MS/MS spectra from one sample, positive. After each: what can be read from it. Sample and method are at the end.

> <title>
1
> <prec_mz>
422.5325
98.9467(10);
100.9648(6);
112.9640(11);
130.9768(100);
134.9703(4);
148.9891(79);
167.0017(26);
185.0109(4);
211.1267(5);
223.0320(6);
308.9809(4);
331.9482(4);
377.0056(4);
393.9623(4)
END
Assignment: Likely inorganic or metal-containing ion. (p = 0.80). Retention 4.5 min.

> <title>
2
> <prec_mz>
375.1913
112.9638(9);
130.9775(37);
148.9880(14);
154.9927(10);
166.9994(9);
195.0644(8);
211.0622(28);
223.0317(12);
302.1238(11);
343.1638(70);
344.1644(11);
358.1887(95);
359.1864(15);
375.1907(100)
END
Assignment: Ion formula probably C20H27N2O5+. Another ion of the same compound would help confirm this. Retention 4.6 min.

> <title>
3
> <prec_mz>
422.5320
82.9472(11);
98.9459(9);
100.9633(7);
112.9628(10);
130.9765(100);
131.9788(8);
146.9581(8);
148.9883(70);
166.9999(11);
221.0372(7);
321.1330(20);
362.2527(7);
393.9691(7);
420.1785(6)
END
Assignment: Likely inorganic or metal-containing ion. This scan alone may not settle the call. (p = 0.78). Retention 5.2 min.

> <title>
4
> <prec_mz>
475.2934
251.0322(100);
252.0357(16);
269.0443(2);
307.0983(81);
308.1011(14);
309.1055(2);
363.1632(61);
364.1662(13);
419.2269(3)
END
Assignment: Ion formula probably C26H35N8O+. Another ion of the same compound would help confirm this. Much of the strong signal is not assigned to this ion. Retention 5.7 min.

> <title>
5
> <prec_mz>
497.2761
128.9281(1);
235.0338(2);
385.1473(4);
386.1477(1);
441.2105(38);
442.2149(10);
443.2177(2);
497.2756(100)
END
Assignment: Ion formula probably C26H34N8NaO+. This scan alone may not settle the call. Retention 5.7 min.

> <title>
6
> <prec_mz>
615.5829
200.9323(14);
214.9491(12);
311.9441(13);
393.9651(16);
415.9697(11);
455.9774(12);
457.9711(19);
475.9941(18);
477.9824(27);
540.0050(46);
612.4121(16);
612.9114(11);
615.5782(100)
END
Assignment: Likely inorganic or metal-containing ion. (p = 0.65). Retention 6.1 min.

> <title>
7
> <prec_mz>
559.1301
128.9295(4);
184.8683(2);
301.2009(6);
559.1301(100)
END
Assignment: Ion formula probably C26H25ClN6NaO3S+. This scan alone may not settle the call. Retention 6.2 min.

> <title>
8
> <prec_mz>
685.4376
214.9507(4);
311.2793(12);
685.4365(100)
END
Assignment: Ion formula probably C42H63NaO4P+. Another ion of the same compound would help confirm this. Retention 6.4 min.

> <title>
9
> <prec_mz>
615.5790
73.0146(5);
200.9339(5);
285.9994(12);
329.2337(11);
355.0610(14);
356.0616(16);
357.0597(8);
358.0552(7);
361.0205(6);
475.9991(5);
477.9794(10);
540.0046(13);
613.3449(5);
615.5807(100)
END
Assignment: Likely inorganic or metal-containing ion. This scan alone may not settle the call. (p = 0.78). Retention 6.6 min.

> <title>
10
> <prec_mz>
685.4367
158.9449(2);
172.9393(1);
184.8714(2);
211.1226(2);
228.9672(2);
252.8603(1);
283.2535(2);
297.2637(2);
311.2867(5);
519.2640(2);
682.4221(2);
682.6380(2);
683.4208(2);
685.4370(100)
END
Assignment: Ion formula probably C42H63NaO4P+. This scan alone may not settle the call. Retention 6.7 min.

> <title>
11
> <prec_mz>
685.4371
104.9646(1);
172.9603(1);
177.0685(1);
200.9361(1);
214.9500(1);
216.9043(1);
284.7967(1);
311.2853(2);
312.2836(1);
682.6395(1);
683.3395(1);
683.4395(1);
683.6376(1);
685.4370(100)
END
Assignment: Ion formula probably C37H67O7P2+. This scan alone may not settle the call. Retention 7.1 min.

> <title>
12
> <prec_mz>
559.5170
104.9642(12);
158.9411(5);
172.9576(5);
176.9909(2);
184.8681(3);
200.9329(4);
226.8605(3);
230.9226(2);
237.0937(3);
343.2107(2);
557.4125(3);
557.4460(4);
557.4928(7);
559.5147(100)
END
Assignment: Likely inorganic or metal-containing ion. This scan alone may not settle the call. (p = 0.78). Retention 7.6 min.

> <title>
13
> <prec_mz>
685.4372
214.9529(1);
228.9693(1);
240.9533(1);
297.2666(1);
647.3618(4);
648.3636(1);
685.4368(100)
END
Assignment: Ion formula probably C42H63NaO4P+. Another ion of the same compound would help confirm this. Retention 7.7 min.

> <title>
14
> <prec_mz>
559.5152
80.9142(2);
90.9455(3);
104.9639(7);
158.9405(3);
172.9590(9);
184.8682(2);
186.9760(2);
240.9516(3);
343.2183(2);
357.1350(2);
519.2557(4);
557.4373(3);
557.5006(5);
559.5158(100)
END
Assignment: Likely inorganic or metal-containing ion. (p = 0.80). Retention 8.1 min.

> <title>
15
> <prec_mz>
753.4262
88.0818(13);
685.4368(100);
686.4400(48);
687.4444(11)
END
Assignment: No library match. Ranked ion formulas (unconfirmed): C40H67O9P2+ (82% of fragment height). Retention 8.4 min.

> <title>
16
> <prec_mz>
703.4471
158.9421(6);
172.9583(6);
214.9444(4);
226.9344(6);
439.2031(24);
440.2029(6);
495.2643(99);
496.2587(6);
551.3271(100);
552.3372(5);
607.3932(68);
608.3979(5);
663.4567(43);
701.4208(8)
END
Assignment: Ion formula probably C42H65NaO5P+. (p = 0.87). Retention 8.5 min.
Peak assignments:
- m/z 439.2031 C26H32O4P+
- m/z 607.3932 C38H56O4P+ (C4H9NaO lost)

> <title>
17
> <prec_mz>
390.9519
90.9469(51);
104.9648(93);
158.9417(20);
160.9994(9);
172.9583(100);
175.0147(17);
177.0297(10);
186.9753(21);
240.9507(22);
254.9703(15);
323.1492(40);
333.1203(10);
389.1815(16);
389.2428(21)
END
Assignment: Likely inorganic or metal-containing ion. (p = 0.80). Retention 9.0 min.

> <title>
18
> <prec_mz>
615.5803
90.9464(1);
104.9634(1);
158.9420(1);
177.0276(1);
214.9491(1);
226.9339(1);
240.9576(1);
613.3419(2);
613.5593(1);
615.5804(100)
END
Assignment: Likely inorganic or metal-containing ion. (p = 0.65). Retention 9.1 min.

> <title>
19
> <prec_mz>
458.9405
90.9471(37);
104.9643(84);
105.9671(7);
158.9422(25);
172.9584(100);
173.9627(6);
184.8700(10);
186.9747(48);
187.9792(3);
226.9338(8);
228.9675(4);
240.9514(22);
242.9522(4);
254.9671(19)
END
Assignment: Likely inorganic or metal-containing ion. (p = 0.80). Retention 9.4 min.

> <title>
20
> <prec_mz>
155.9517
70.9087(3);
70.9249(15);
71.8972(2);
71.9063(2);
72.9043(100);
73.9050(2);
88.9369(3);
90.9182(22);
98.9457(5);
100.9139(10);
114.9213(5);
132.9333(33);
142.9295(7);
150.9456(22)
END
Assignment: Likely inorganic or metal-containing ion. (p = 0.80). Retention 9.5 min.

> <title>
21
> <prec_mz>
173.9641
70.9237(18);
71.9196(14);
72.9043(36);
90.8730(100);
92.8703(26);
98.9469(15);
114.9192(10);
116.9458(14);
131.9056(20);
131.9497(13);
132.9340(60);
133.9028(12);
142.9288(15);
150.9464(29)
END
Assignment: Likely inorganic or metal-containing ion. (p = 0.80). Retention 9.6 min.

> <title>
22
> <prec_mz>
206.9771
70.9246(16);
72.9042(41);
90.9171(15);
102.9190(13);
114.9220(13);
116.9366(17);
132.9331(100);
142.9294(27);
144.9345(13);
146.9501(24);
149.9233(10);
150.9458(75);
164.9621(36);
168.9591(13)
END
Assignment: Likely inorganic or metal-containing ion. (p = 0.80). Retention 9.6 min.

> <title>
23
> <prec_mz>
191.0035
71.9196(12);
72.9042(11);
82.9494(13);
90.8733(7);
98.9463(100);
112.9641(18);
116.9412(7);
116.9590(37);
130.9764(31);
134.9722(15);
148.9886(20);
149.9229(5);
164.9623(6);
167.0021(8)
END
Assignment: Likely inorganic or metal-containing ion. (p = 0.80). Retention 9.6 min.

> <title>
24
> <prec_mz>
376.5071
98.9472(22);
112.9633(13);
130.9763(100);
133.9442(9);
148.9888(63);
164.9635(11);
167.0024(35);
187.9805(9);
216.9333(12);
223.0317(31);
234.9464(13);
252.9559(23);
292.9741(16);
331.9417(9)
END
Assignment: Likely inorganic or metal-containing ion. (p = 0.80). Retention 9.6 min.

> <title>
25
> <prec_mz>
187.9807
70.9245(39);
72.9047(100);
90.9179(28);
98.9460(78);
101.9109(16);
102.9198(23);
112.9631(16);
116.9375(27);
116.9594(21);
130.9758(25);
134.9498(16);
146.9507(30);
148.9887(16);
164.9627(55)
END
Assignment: Likely inorganic or metal-containing ion. (p = 0.80). Retention 9.6 min.

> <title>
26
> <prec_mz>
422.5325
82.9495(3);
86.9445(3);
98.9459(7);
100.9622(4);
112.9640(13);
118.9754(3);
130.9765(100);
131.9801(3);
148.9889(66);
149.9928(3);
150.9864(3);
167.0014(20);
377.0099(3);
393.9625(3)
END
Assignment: Likely inorganic or metal-containing ion. (p = 0.80). Retention 9.7 min.

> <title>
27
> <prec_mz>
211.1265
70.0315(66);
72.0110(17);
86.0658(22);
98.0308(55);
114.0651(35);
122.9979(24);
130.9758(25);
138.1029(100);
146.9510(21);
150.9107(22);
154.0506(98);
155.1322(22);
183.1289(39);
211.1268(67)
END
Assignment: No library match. Formula: undetermined. Retention 9.8 min.

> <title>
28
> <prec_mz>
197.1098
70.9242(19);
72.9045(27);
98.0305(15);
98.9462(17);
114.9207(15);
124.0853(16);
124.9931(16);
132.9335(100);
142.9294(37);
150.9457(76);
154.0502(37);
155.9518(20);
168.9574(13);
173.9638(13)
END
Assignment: Likely inorganic or metal-containing ion. This scan alone may not settle the call. (p = 0.77). Retention 9.8 min.

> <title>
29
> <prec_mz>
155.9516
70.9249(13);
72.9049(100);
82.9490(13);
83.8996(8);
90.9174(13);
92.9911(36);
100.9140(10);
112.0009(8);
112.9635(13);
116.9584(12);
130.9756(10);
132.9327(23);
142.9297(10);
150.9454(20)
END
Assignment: Likely inorganic or metal-containing ion. (p = 0.80). Retention 9.9 min.

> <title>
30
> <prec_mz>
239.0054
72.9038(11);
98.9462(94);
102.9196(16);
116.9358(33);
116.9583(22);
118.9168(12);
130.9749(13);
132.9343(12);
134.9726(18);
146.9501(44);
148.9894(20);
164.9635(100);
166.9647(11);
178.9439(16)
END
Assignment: Likely inorganic or metal-containing ion. (p = 0.80). Retention 9.9 min.

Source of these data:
Species named by the depositors: Skin microbe isolates
Mass spectrometer: impact HD
Sample metadata: medium: TSB; setting: human skin isolate; material: culture extract of skin isolate; extract: SPE HLB, 100% MeOH elution
Project: Human Skin Microbiome Isolates
